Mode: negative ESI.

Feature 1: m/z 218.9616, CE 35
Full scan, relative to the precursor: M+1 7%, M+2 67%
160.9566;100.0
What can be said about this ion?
[M-H]- of C8H6Cl2O3; best candidate, uncertain: 2,4-Dichlorophenoxyacetic acid, O=C(O)COc1ccc(Cl)cc1Cl. Class: Benzene and substituted derivatives. RT = 51.8 min.
Candidates for C8H6Cl2O3 [M-H]-, with the chance of each: 2,4-Dichlorophenoxyacetic acid, O=C(O)COc1ccc(Cl)cc1Cl, p=60%; 3,4-dichlorophenoxyacetic acid, O=C(O)COc1ccc(Cl)c(Cl)c1, p=5%; not listed, p=35%
Assigned peaks: 160.9566 C6H3Cl2O- (loss of C2H2O2)

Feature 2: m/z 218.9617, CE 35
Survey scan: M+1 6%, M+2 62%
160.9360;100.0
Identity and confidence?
Composition C8H5Cl2O3-; not identified further. This scan alone may not settle the call. Some main peaks are unassigned, so the spectrum may be mixed. RT = 51.7 min

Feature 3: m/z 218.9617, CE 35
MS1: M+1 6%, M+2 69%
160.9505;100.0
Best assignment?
Composition C8H5Cl2O3-; not identified further. This scan alone may not settle the call. Some main peaks are unassigned, so the spectrum may be mixed. RT = 51.6 min

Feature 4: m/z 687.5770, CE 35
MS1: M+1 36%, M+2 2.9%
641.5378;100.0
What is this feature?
Likely inorganic or metal-containing ion. This scan alone may not settle the call. RT = 51.9 min

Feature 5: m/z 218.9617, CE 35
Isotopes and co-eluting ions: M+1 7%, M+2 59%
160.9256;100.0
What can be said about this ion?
Tentative composition C8H5Cl2O3-. This scan alone may not settle the call. Some main peaks are unassigned, so the spectrum may be mixed. RT = 51.6 min

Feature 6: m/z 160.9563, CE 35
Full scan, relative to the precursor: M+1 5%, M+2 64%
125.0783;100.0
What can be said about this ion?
Tentative composition C6H3Cl2O-. This scan alone may not settle the call. Some main peaks are unassigned, so the spectrum may be mixed. RT = 51.7 min

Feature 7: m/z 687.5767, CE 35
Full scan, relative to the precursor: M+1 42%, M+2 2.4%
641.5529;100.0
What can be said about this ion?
Likely inorganic or metal-containing ion. This scan alone may not settle the call. RT = 51.9 min

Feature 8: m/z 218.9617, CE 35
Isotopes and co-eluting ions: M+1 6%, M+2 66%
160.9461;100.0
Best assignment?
Tentative composition C8H5Cl2O3-. This scan alone may not settle the call. Some main peaks are unassigned, so the spectrum may be mixed. RT = 51.8 min

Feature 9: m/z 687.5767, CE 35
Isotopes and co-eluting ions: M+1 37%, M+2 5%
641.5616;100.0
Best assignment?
Likely inorganic or metal-containing ion. This scan alone may not settle the call. RT = 51.9 min

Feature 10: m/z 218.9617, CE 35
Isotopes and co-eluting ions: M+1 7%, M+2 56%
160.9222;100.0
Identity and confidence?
Tentative composition C8H5Cl2O3-. Some main peaks are unassigned, so the spectrum may be mixed. RT = 51.7 min

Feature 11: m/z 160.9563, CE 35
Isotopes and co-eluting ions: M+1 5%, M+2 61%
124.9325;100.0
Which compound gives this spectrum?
Tentative composition C6H3Cl2O-. Possibly formed in the source. RT = 51.9 min

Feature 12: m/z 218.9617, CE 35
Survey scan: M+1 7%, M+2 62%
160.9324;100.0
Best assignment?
Tentative composition C8H5Cl2O3-. Some main peaks are unassigned, so the spectrum may be mixed. RT = 51.6 min

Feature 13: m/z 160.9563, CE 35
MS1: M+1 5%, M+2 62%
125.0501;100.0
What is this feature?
Tentative composition C6H3Cl2O-. This scan alone may not settle the call. Some main peaks are unassigned, so the spectrum may be mixed. RT = 51.6 min

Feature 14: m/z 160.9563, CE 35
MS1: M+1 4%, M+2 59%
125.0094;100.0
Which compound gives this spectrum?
Tentative composition C6H3Cl2O-. Possibly formed in the source. Some main peaks are unassigned, so the spectrum may be mixed. RT = 51.8 min

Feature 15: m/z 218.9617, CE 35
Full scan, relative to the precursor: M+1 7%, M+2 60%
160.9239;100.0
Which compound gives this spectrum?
Composition C8H5Cl2O3-; not identified further. This scan alone may not settle the call. Some main peaks are unassigned, so the spectrum may be mixed. RT = 51.8 min

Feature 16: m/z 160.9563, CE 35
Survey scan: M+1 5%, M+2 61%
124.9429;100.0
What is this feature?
Tentative composition C6H3Cl2O-. This scan alone may not settle the call. Some main peaks are unassigned, so the spectrum may be mixed. RT = 51.6 min

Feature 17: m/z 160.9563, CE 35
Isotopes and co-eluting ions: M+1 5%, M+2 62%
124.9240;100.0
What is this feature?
Composition C6H3Cl2O-; not identified further. Possibly formed in the source. Some main peaks are unassigned, so the spectrum may be mixed. RT = 51.9 min

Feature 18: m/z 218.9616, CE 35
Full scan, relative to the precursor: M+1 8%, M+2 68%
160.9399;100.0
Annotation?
Composition C8H5Cl2O3-; not identified further. This scan alone may not settle the call. Some main peaks are unassigned, so the spectrum may be mixed. RT = 51.9 min

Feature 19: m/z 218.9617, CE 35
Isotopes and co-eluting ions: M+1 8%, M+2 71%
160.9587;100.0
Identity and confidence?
Composition C8H5Cl2O3-; not identified further. This scan alone may not settle the call. Some main peaks are unassigned, so the spectrum may be mixed. RT = 51.7 min

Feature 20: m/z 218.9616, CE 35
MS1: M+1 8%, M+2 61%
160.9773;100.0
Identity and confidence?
Tentative composition C8H5Cl2O3-. Some main peaks are unassigned, so the spectrum may be mixed. RT = 51.9 min

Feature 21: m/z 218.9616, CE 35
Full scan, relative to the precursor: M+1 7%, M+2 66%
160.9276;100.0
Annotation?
Composition C8H5Cl2O3-; not identified further. This scan alone may not settle the call. Some main peaks are unassigned, so the spectrum may be mixed. RT = 51.8 min

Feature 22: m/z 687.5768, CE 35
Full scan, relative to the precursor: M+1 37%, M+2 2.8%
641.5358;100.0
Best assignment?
Likely inorganic or metal-containing ion. This scan alone may not settle the call. RT = 51.8 min

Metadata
Listed for the study as a whole: Jatropha curcas, blank sample
Acquired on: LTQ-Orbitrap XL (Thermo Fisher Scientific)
Sample: dev stage: stage 3; isolate: KDRI2022_SE15_JC0003; tissue: fruit; organism: Jatropha curcas
Project: Comparison of fruit metabolites among developmental stages of Jatropha curcas
Repository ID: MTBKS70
